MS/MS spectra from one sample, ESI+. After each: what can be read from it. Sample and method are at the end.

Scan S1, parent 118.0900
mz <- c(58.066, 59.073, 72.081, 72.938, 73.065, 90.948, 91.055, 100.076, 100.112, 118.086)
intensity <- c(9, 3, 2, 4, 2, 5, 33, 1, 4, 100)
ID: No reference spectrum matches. Formula: undetermined. RT 364 s.

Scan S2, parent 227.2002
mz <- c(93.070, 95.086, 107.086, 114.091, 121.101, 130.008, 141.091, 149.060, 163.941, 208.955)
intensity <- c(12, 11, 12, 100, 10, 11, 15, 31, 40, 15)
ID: Likely formula C14H26O2 ([M+H]+, ion C14H27O2+). Much of the strong signal is not assigned to this ion. RT 422 s.

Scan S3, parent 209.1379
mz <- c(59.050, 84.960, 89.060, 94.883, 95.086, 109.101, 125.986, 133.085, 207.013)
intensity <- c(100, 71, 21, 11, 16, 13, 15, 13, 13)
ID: [M+H]+ of C9H20O5; best candidate, uncertain: COCCOCCOCCOCCO. Class: Organooxygen compounds. RT 563 s.
Chance of each structure for C9H20O5 [M+H]+: 0.57 COCCOCCOCCOCCO; 0.43 other
Peaks: m/z 59.050 C3H7O+ (loss of C6H14O4); m/z 89.060 C4H9O2+ (loss of C5H12O3); m/z 95.086 C7H11+ (loss of C2H10O5); m/z 109.101 C8H13+ (loss of CH8O5); m/z 133.085 C6H13O3+ (loss of C3H8O2)

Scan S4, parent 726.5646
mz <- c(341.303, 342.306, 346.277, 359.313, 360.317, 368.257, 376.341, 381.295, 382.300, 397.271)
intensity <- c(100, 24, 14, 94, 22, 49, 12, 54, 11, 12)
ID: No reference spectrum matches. Tentative formulas, best first: C38H81NO9P+ 0.10. RT 741 s.

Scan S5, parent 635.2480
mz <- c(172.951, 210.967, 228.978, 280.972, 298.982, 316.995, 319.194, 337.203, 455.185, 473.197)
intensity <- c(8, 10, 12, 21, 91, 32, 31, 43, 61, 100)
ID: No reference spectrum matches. Tentative formulas, best first: C30H44NaO11S+ 0.23. Precursor loses C6H10O5 to 473.197, C6H12O6 to 455.185. RT 854 s.

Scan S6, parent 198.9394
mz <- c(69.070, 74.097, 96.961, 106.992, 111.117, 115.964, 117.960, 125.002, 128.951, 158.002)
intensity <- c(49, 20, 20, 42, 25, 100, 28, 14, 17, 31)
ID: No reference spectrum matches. Formula: undetermined. RT 856 s.

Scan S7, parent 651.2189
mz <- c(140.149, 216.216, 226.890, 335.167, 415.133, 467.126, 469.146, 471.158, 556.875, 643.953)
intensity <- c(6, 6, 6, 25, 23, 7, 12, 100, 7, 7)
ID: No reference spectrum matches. Formula: undetermined. Precursor loses C6H12O6 to 471.158. RT 861 s.

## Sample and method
The study covers: Bacteria, Fungi
MS platform: Q Exactive Plus
Setting: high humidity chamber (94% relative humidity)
Material: building material coupon swab
Title: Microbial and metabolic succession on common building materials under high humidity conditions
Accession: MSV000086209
